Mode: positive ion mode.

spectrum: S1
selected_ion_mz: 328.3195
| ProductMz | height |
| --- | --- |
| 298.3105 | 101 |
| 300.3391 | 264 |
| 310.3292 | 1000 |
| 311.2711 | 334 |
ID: Composition C20H42NO2+; not identified further. Some main peaks are unassigned, so the spectrum may be mixed. tR 28.8 min.

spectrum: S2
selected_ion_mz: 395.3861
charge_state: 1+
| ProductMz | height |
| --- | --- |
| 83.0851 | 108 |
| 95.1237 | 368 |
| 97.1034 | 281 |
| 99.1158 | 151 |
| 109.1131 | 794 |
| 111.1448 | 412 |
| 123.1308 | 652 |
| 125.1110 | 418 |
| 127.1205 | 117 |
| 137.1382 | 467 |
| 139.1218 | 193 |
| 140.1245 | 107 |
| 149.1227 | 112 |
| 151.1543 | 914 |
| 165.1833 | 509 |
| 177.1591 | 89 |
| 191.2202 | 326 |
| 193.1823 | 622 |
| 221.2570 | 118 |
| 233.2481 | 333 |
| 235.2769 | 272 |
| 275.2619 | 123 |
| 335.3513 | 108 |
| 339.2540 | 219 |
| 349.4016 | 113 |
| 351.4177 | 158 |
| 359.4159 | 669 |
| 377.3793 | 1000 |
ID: Composition C26H51O2+; not identified further. This scan alone may not settle the call. Some main peaks are unassigned, so the spectrum may be mixed. tR 28.8 min.

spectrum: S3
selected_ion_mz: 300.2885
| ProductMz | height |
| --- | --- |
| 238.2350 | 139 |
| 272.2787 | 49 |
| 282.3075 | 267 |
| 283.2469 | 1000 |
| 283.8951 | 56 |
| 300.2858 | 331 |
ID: Composition C18H38NO2+; not identified further. This scan alone may not settle the call. tR 28.8 min.

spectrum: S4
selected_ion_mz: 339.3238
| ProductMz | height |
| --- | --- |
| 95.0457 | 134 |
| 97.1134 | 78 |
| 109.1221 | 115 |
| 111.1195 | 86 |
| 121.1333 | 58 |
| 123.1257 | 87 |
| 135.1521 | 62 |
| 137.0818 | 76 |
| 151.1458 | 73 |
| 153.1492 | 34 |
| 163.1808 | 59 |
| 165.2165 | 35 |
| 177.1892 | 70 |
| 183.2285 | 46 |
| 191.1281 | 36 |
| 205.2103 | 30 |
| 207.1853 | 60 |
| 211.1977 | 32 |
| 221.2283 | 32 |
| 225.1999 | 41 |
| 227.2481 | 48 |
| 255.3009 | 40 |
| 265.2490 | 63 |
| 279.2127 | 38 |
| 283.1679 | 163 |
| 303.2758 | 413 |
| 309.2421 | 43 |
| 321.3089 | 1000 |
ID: Ion formula probably C22H43O2+. tR 28.9 min.

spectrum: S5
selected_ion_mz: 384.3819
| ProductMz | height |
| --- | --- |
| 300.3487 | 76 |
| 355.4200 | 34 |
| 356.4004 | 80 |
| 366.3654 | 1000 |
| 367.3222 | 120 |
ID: Ion formula probably C24H50NO2+. Some main peaks are unassigned, so the spectrum may be mixed. tR 28.9 min.

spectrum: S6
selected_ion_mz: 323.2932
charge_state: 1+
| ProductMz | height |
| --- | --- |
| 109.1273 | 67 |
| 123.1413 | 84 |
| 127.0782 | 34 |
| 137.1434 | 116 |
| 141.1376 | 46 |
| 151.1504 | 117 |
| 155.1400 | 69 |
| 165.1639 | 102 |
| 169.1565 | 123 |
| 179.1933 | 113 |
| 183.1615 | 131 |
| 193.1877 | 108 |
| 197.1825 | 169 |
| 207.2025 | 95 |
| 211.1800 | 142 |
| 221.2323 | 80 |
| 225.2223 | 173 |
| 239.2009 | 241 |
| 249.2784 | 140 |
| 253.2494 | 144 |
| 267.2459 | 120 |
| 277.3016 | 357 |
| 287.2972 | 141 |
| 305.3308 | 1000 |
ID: Composition C21H39O2+; not identified further. This scan alone may not settle the call. Some main peaks are unassigned, so the spectrum may be mixed. tR 28.9 min.

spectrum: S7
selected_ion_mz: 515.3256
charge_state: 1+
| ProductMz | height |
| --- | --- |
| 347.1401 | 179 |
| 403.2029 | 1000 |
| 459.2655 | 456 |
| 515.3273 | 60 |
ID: Likely formula C31H47O4P ([M+H]+, ion C31H48O4P+). (p = 0.85). tR 28.9 min.
Annotated peaks: 347.1401 C19H24O4P+; 403.2029 C23H32O4P+; 459.2655 C27H40O4P+ (loss of C4H8); 515.3273 C31H48O4P+ (precursor)

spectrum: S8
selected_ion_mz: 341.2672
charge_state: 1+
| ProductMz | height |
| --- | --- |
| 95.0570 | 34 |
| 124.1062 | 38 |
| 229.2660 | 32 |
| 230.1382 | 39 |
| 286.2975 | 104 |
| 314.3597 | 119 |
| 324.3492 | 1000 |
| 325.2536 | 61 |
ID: Ion formula probably C20H37O4+. This scan alone may not settle the call. Some main peaks are unassigned, so the spectrum may be mixed. tR 29.0 min.

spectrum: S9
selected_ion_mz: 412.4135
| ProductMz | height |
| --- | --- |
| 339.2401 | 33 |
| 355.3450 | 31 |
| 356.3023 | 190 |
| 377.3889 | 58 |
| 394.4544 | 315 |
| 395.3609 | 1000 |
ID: Composition C26H54NO2+; not identified further. This ion alone may not settle the call. Some main peaks are unassigned, so the spectrum may be mixed. tR 29.0 min.

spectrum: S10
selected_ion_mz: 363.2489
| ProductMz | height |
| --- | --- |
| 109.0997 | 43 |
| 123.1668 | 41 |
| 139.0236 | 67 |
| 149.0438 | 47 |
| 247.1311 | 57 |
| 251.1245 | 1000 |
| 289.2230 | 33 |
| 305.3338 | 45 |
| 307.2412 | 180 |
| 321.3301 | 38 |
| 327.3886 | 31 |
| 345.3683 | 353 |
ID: Ion formula probably C20H36NaO4+. (p = 0.86). tR 29.1 min.
Candidates for C20H36O4 [M+Na]+, with the chance of each: Bis(2-ethylhexyl), CCCCC(CC)COC(=O)C=CC(=O)OCC(CC)CCCC, p=26%; 2-Butenedioic acid (2Z)-, dioctyl ester, CCCCCCCCOC(=O)C=CC(=O)OCCCCCCCC, p=3%; something else, p=71%
Annotated peaks: 247.1311 C13H20NaO3+; 251.1245 C12H20NaO4+

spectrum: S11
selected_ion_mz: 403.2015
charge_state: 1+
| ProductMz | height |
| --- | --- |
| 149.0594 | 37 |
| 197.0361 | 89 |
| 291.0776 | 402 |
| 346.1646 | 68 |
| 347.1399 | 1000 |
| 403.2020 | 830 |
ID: Ion formula probably C23H32O4P+. (p = 0.60). tR 29.2 min.
Candidates for C23H31O4P [M+H]+, with the chance of each: Cc1cc2c(c(C(C)(C)C)c1)OP(=O)(O)Oc1c(cc(C)cc1C(C)(C)C)C2, p=16%; something else, p=84%
Annotated peaks: 197.0361 C9H10O3P+; 291.0776 C15H16O4P+; 347.1399 C19H24O4P+ (loss of C4H8); 403.2020 C23H32O4P+ (precursor)

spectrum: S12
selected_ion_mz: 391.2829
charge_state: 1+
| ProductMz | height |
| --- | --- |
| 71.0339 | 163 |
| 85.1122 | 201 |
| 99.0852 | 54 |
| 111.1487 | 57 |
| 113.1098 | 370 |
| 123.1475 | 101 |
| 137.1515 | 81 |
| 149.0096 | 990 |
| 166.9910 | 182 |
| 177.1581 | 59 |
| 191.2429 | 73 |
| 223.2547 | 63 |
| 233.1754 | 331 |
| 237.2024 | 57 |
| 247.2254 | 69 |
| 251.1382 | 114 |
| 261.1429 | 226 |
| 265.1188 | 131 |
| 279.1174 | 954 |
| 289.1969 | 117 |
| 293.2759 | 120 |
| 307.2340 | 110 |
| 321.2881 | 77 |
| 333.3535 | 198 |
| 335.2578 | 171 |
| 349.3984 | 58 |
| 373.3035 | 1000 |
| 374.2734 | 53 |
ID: Ion formula probably C24H39O4+. Some main peaks are unassigned, so the spectrum may be mixed. tR 29.2 min.

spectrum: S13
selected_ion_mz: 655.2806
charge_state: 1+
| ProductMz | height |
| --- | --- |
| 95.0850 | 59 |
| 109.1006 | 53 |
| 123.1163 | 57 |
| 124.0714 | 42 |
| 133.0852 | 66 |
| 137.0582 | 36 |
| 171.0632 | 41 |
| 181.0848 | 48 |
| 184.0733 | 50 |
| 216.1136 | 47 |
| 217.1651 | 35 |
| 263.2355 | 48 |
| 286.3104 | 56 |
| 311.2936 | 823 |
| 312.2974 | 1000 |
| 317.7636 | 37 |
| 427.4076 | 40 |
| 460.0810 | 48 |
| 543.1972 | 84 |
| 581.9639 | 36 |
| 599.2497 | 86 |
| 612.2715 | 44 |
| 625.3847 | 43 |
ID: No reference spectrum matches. No confident formula. Fragments with one fitting formula: 123.1163 C9H15+, 109.1006 C8H13+, 95.0850 C7H11+. tR 29.2 min.

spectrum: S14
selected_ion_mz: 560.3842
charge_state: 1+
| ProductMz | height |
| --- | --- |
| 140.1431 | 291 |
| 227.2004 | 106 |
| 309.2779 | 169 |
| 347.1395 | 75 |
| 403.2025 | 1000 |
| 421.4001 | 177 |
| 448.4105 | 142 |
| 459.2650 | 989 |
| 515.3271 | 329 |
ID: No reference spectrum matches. No confident formula. Neutral losses: C2H7N to 515.3271. Fragments with one fitting formula: 140.1431 C9H18N+. tR 29.3 min.

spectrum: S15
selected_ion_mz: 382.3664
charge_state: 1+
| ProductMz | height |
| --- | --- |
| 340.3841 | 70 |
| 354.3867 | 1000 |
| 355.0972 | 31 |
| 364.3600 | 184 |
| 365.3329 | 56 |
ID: Ion formula probably C24H48NO2+. Some main peaks are unassigned, so the spectrum may be mixed. tR 29.4 min.

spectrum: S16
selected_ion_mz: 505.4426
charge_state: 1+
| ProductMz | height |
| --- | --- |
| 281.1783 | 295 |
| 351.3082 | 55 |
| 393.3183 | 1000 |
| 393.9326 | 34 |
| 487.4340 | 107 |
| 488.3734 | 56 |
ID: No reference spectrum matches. Formula candidates: C29H61O6+, score 0.57; C33H61OS+, score 0.20. The first would be C29H60O6 as [M+H]+. Under C29H61O6+: main product ions: 487.4340 C29H59O5+, 393.3183 C21H45O6+. Neutral losses: H2O to 487.4340. tR 29.4 min.

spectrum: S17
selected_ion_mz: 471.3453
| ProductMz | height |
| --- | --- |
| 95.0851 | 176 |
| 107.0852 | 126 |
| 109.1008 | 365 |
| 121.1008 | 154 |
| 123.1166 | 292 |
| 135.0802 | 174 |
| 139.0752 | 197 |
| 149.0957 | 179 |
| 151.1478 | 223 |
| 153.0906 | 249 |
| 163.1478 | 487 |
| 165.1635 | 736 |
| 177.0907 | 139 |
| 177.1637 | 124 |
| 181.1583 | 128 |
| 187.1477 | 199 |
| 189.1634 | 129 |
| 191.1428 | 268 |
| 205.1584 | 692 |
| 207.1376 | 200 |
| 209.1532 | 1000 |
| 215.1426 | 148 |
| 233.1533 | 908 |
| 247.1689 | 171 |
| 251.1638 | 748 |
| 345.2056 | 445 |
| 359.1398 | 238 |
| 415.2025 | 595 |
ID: Likely formula C30H46O4 ([M+H]+, ion C30H47O4+). (p = 0.81). tR 29.4 min.
Annotated peaks: 95.0851 C7H11+; 107.0852 C8H11+; 109.1008 C8H13+; 121.1008 C9H13+; 123.1166 C9H15+; 135.0802 C9H11O+; 139.0752 C8H11O2+; 149.0957 C10H13O+; 151.1478 C11H19+; 153.0906 C9H13O2+; 163.1478 C12H19+; 165.1635 C12H21+; 177.0907 C11H13O2+; 177.1637 C13H21+; 181.1583 C12H21O+; 187.1477 C14H19+; 189.1634 C14H21+; 191.1428 C13H19O+; 205.1584 C14H21O+; 207.1376 C13H19O2+; 209.1532 C13H21O2+; 215.1426 C15H19O+; 233.1533 C15H21O2+; 247.1689 C16H23O2+; 251.1638 C15H23O3+; 345.2056 C21H29O4+

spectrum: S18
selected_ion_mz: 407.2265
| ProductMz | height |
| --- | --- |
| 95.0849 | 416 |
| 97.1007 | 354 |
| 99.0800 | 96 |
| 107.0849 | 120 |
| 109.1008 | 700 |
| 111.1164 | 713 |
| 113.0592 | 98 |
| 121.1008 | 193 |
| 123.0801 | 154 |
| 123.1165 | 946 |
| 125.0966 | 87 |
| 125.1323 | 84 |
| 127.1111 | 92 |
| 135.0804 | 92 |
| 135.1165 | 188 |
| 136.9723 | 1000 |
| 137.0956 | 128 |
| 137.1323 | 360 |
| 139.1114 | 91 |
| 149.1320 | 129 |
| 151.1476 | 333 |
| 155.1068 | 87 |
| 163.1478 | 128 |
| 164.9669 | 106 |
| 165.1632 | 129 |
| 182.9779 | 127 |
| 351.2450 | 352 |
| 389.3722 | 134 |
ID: Likely formula C20H38O4S2 ([M+H]+, ion C20H39O4S2+). (p = 0.76). tR 29.5 min.
Annotated peaks: 95.0849 C7H11+; 97.1007 C7H13+; 99.0800 C6H11O+; 107.0849 C8H11+; 109.1008 C8H13+; 111.1164 C8H15+; 113.0592 C6H9O2+; 121.1008 C9H13+; 123.0801 C8H11O+; 123.1165 C9H15+; 125.0966 C8H13O+; 125.1323 C9H17+; 127.1111 C8H15O+; 135.0804 C9H11O+; 135.1165 C10H15+; 136.9723 C3H5O2S2+; 137.0956 C9H13O+; 137.1323 C10H17+; 139.1114 C9H15O+; 149.1320 C11H17+; 151.1476 C11H19+; 155.1068 C9H15O2+; 163.1478 C12H19+; 164.9669 C4H5O3S2+; 165.1632 C12H21+; 182.9779 C4H7O4S2+

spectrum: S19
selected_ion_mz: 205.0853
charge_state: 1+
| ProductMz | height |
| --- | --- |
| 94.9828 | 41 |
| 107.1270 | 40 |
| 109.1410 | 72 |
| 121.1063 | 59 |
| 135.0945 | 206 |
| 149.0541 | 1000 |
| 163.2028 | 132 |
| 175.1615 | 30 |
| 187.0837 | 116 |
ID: Ion formula probably C12H13O3+. This scan alone may not settle the call. Some main peaks are unassigned, so the spectrum may be mixed. tR 29.5 min.

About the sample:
Organism or sample type: Homo sapiens
Instrument: LTQ Orbitrap Velos
Study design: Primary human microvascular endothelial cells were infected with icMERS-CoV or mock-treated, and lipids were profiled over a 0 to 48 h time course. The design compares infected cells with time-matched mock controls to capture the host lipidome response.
Sample: material: primary human microvascular endothelial cells; extract: MPLEx chloroform phase (lipids); method: lipidomics, positive mode, HSS T3 column, LTQ Orbitrap Velos; treatment: mock infection; time: 0 h
Title: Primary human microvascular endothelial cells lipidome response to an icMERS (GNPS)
Keywords: omics, lipidomics, MERS-CoV
Accession: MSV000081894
